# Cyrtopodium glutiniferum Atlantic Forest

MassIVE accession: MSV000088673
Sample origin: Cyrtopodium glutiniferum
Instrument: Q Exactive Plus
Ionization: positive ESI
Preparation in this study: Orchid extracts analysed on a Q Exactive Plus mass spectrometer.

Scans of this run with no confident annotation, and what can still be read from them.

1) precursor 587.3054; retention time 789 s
ions = [(81.0703, 1, "C6H9+"), (85.0288, 1, "C4H5O2+"), (105.0700, 1, "C8H9+"), (107.0499, 1, "C7H7O+"), (107.0856, 1, "C8H11+"), (109.1017, 2, "C8H13+"), (137.0603, 5, "C8H9O2+"), (138.0645, 1), (142.0863, 2), (159.1177, 2, "C12H15+"), (161.0603, 1, "C10H9O2+"), (167.0712, 2, "C9H11O3+"), (219.1023, 5, "C13H15O3+"), (269.2273, 2, "C20H29+"), (287.2383, 6, "C20H31O+"), (365.1066, 14, "C12H22NaO11+"), (425.2540, 2, "C21H38NaO7+"), (439.1037, 1), (579.2468, 1), (587.3066, 100, "C27H48NaO12+ precursor")]
Call: C27H48NaO12+; most likely C27H48O12 as [M+Na]+. No structure assigned. This ion alone may not settle the call. Estimated probability 0.78.

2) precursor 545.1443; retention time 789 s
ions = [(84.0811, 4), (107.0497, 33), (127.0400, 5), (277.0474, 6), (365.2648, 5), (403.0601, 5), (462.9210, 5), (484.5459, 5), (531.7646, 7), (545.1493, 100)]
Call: By mass alone: 127.0400 C6H7O3+, 107.0497 C7H7O+, 84.0811 C5H10N+.

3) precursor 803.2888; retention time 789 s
ions = [(63.9120, 1), (137.0600, 2, "C8H9O2+"), (175.0373, 20, "C8H8NaO3+"), (188.0458, 1), (205.0476, 4, "C9H10NaO4+"), (219.0641, 5, "C10H12NaO4+"), (249.3092, 1), (285.1249, 2), (377.1059, 1), (385.1266, 10, "C19H22NaO7+"), (386.1301, 1), (392.1243, 2, "C21H21NaO6+•"), (395.1143, 2, "C22H19O7+"), (399.1413, 14, "C29H19O2+"), (400.1445, 3), (409.0276, 1), (410.1366, 7, "C21H23NaO7+•"), (411.1399, 1), (423.1402, 4, "C31H19O2+"), (528.3192, 1), (719.1075, 1), (803.2895, 100, "C41H48NaO15+ precursor")]
Call: C41H48NaO15+; most likely C41H48O15 as [M+Na]+. No structure assigned. Estimated probability 0.88.
Possible structures for C41H48O15 [M+Na]+ (probability): COc1cc(C(O)C(CO)Oc2ccc(C(O)C(CO)Oc3c(OC)cc(C4Oc5c(OC)cc(C=CCO)cc5C4CO)cc3OC)cc2OC)ccc1O (in silico) 0.21; none of these 0.79

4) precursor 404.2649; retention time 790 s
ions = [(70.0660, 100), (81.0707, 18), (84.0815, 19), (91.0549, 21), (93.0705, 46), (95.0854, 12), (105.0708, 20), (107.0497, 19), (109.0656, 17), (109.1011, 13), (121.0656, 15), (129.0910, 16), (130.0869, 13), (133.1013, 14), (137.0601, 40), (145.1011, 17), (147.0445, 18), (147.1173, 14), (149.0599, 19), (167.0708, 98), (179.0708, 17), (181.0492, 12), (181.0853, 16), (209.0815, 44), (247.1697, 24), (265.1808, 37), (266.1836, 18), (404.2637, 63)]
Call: Tentative formulas, best first: C20H38NO7+, score 0.72. Assuming C20H38NO7+: peaks explained: 209.0815 C11H13O4+, 179.0708 C10H11O3+, 167.0708 C9H11O3+, 149.0599 C9H9O2+, 147.1173 C11H15+, 147.0445 C9H7O2+, 145.1011 C11H13+, 137.0601 C8H9O2+, 133.1013 C10H13+, 129.0910 C7H13O2+, 121.0656 C8H9O+, 109.1011 C8H13+, 109.0656 C7H9O+, 107.0497 C7H7O+, 105.0708 C8H9+, 95.0854 C7H11+, 93.0705 C7H9+, 91.0549 C7H7+, 81.0707 C6H9+.

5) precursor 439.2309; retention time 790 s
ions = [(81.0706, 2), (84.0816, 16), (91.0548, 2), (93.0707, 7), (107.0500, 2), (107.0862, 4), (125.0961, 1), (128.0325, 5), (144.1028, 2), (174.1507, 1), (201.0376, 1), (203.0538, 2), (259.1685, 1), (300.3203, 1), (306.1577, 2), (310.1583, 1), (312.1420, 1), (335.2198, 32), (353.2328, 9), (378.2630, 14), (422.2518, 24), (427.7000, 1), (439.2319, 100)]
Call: By mass alone: 144.1028 C7H14NO2+, 107.0862 C8H11+, 107.0500 C7H7O+, 93.0707 C7H9+, 91.0548 C7H7+, 84.0816 C5H10N+.

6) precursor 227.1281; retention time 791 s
ions = [(67.0551, 15, "C5H7+"), (69.0705, 10, "C5H9+"), (71.0498, 10, "C4H7O+"), (79.0549, 11, "C6H7+"), (81.0707, 16, "C6H9+"), (91.0551, 12, "C7H7+"), (93.0706, 14, "C7H9+"), (95.0861, 10, "C7H11+"), (96.0449, 9), (96.0814, 9), (97.0654, 9, "C6H9O+"), (100.1128, 100), (107.0499, 10, "C7H7O+"), (121.0651, 9, "C8H9O+"), (125.0967, 10, "C8H13O+"), (131.0863, 10, "C10H11+ (loss of C2H8O4)"), (145.1017, 15, "C11H13+ (loss of CH6O4)"), (149.0600, 10, "C9H9O2+ (loss of C3H10O2)"), (149.0963, 9, "C10H13O+ (loss of C2H6O3)"), (163.1121, 10, "C11H15O+ (loss of CH2O2 + H2O)"), (167.0707, 61, "C9H11O3+ (loss of C3H8O)"), (168.0755, 11), (173.0965, 11, "C12H13O+ (loss of 3 H2O)"), (177.0551, 18), (191.1063, 26), (209.1148, 12), (209.1677, 17), (227.1276, 11, "C12H19O4+ precursor")]
Call: C12H19O4+; most likely C12H18O4 as [M+H]+. No structure assigned. Estimated probability 0.99.

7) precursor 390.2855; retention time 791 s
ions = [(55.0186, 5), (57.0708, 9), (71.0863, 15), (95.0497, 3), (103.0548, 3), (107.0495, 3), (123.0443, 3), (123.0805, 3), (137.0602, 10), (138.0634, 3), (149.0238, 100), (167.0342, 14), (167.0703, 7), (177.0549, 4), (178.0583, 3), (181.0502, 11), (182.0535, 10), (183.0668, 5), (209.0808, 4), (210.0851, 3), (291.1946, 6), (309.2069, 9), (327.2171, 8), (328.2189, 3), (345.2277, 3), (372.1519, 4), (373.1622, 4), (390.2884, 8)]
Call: By mass alone: 149.0238 C8H5O3+, 71.0863 C5H11+.

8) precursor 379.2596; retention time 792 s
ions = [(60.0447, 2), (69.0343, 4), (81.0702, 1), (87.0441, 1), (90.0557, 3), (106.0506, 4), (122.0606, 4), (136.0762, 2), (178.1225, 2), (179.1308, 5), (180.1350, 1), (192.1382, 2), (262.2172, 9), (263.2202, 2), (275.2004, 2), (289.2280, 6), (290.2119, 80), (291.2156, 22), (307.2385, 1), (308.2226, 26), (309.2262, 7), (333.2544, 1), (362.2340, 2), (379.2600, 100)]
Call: C21H35N2O4+; most likely C21H34N2O4 as [M+H]+. No structure assigned.

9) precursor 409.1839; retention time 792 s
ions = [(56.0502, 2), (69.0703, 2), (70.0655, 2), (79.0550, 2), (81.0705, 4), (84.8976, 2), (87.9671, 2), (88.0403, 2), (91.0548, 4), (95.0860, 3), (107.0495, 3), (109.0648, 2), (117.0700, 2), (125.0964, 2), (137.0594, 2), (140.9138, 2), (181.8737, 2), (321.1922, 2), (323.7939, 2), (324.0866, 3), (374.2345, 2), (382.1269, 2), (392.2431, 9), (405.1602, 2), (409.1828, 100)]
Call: By mass alone: 125.0964 C8H13O+, 117.0700 C9H9+, 107.0495 C7H7O+, 95.0860 C7H11+, 91.0548 C7H7+, 81.0705 C6H9+, 79.0550 C6H7+, 70.0655 C4H8N+, 69.0703 C5H9+, 56.0502 C3H6N+.

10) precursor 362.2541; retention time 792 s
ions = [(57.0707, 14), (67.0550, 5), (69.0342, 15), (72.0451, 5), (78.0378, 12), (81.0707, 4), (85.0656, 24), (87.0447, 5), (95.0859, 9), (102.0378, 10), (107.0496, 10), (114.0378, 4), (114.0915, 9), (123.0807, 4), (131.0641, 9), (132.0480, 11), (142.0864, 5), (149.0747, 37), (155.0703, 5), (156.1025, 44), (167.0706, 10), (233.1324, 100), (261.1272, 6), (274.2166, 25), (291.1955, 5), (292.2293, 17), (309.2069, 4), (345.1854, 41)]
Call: Ion formula C18H36NO6+; adduct and structure open. A better scan would help confirm this. Some main peaks are unassigned, so the spectrum may be mixed.

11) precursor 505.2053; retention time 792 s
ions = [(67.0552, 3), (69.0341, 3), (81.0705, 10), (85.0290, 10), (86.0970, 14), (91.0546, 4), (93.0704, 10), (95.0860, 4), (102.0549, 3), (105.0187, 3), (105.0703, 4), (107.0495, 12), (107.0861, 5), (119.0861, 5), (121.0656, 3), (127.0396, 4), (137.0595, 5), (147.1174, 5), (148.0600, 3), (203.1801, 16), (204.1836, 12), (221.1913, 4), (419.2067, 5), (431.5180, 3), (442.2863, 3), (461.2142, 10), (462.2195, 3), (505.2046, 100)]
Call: Neutral losses: C3H2O3 to 419.2067. By mass alone: 147.1174 C11H15+, 127.0396 C6H7O3+, 121.0656 C8H9O+, 119.0861 C9H11+, 107.0861 C8H11+, 107.0495 C7H7O+, 105.0703 C8H9+, 105.0187 C3H5O4+, 95.0860 C7H11+, 93.0704 C7H9+, 91.0546 C7H7+, 86.0970 C5H12N+, 85.0290 C4H5O2+, 81.0705 C6H9+, 69.0341 C4H5O+.

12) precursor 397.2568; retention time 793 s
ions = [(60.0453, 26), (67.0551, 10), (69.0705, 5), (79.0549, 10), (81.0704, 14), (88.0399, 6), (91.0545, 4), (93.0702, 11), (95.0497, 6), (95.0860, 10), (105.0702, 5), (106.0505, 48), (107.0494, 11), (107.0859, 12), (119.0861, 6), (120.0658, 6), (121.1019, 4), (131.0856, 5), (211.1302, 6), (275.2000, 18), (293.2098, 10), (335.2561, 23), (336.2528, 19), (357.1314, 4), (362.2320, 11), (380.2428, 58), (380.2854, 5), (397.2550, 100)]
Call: By mass alone: 121.1019 C9H13+, 120.0658 C4H10NO3+, 119.0861 C9H11+, 107.0859 C8H11+, 107.0494 C7H7O+, 106.0505 C3H8NO3+, 105.0702 C8H9+, 95.0860 C7H11+, 95.0497 C6H7O+, 93.0702 C7H9+, 91.0545 C7H7+, 88.0399 C3H6NO2+, 81.0704 C6H9+, 79.0549 C6H7+, 69.0705 C5H9+, 67.0551 C5H7+.

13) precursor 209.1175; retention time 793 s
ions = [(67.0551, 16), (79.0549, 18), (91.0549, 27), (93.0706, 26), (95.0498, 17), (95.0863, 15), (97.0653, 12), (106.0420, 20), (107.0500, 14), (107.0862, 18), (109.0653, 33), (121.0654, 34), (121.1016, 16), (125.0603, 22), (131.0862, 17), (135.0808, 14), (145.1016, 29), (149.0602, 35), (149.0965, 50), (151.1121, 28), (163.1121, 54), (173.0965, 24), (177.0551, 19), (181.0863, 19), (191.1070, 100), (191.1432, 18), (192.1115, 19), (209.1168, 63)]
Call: Neutral losses: H2O to 191.1070, CH2O2 to 163.1121, C2H4O2 to 149.0965, CH2O2 + H2O to 145.1016. By mass alone: 151.1121 C10H15O+, 149.0965 C10H13O+, 145.1016 C11H13+, 135.0808 C9H11O+, 131.0862 C10H11+, 125.0603 C7H9O2+, 121.1016 C9H13+, 121.0654 C8H9O+, 109.0653 C7H9O+, 107.0862 C8H11+, 107.0500 C7H7O+, 97.0653 C6H9O+, 95.0863 C7H11+, 95.0498 C6H7O+, 93.0706 C7H9+, 91.0549 C7H7+, 79.0549 C6H7+, 67.0551 C5H7+.

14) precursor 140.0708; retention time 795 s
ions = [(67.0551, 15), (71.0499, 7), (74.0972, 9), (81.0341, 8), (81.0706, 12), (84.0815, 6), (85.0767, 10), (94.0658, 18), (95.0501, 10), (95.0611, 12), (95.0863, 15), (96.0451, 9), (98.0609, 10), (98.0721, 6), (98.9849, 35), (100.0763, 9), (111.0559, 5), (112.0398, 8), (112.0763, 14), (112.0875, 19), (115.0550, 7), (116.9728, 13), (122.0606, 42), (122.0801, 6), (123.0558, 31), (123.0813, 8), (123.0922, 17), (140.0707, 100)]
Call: Ion formula C7H10NO2+; adduct and structure open.

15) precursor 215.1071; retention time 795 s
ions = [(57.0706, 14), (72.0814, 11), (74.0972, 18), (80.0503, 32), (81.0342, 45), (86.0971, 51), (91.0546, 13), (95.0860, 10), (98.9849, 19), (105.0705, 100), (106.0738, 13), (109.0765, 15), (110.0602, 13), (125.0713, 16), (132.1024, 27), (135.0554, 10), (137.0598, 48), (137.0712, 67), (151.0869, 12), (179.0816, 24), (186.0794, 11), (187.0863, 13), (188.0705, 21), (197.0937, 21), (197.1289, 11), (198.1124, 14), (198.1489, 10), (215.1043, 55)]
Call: Neutral losses: C6H6 to 137.0598. By mass alone: 109.0765 C6H9N2+, 105.0705 C8H9+, 95.0860 C7H11+, 91.0546 C7H7+, 86.0971 C5H12N+, 81.0342 C5H5O+, 80.0503 C5H6N+, 74.0972 C4H12N+, 72.0814 C4H10N+, 57.0706 C4H9+.

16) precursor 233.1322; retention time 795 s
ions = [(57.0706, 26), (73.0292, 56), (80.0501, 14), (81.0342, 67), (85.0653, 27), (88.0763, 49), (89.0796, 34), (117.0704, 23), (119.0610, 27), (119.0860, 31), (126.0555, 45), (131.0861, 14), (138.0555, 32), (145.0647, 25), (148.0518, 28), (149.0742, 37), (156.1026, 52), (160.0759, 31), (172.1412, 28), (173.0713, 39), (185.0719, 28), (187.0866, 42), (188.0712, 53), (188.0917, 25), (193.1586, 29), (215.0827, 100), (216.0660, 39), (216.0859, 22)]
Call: Ion formula probably C10H21N2O2S+. A better scan would help confirm this.

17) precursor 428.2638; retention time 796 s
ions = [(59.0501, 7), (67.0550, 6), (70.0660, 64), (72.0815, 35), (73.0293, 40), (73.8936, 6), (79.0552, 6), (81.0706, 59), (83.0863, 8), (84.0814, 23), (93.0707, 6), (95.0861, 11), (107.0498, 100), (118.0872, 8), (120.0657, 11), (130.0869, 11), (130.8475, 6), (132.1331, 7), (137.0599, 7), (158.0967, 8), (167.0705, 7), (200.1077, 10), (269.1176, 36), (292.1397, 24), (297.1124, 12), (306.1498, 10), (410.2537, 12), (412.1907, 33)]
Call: Neutral losses: H2O to 410.2537. Tentative formulas, best first: C22H38NO7+, score 0.64. The first would be C22H37NO7 as [M+H]+. Assuming C22H38NO7+: peaks explained: 292.1397 C12H22NO7+, 200.1077 C13H14NO+, 167.0705 C9H11O3+, 158.0967 C11H12N+, 137.0599 C8H9O2+, 130.0869 C6H12NO2+, 120.0657 C4H10NO3+, 118.0872 C5H12NO2+, 107.0498 C7H7O+, 95.0861 C7H11+, 93.0707 C7H9+, 84.0814 C5H10N+, 83.0863 C6H11+, 81.0706 C6H9+, 79.0552 C6H7+, 73.0293 C3H5O2+, 72.0815 C4H10N+, 70.0660 C4H8N+, 67.0550 C5H7+, 59.0501 C3H7O+.

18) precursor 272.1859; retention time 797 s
ions = [(67.0551, 14, "C5H7+"), (71.0499, 10, "C4H7O+"), (71.0864, 10, "C5H11+"), (81.0343, 14, "C5H5O+"), (81.0706, 33, "C6H9+"), (83.0862, 21, "C6H11+"), (90.0557, 100, "C3H8NO2+"), (93.0706, 12, "C7H9+"), (95.0862, 38, "C7H11+"), (99.0812, 12, "C6H11O+"), (105.0706, 11, "C8H9+"), (107.0860, 12, "C8H11+"), (123.0445, 26, "C7H7O2+"), (125.1078, 29), (131.0861, 13, "C10H11+"), (137.1328, 16, "C10H17+"), (141.1278, 15, "C9H17O+"), (145.1014, 12, "C11H13+"), (147.1172, 10, "C11H15+"), (195.1379, 12), (201.1488, 33, "C11H21O3+ (loss of C3H5NO)"), (207.1860, 17), (219.1385, 10, "C14H19O2+ (loss of 2 H2O + NH3)"), (226.1811, 26, "C13H24NO2+ (loss of CH2O2)"), (237.1477, 22), (254.1757, 15, "C14H24NO3+ (loss of H2O)"), (255.1559, 16), (272.1866, 22, "C14H26NO4+ precursor")]
Call: C14H26NO4+; most likely C14H25NO4 as [M+H]+. No structure assigned. Estimated probability 0.84.

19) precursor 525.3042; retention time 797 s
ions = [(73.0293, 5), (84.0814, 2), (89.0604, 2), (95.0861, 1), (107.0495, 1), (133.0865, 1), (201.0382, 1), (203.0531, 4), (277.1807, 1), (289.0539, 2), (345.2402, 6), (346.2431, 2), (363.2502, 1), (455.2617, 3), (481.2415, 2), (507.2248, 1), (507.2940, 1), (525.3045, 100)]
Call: By mass alone: 133.0865 C6H13O3+, 107.0495 C7H7O+, 95.0861 C7H11+, 89.0604 C4H9O2+, 84.0814 C5H10N+, 73.0293 C3H5O2+.
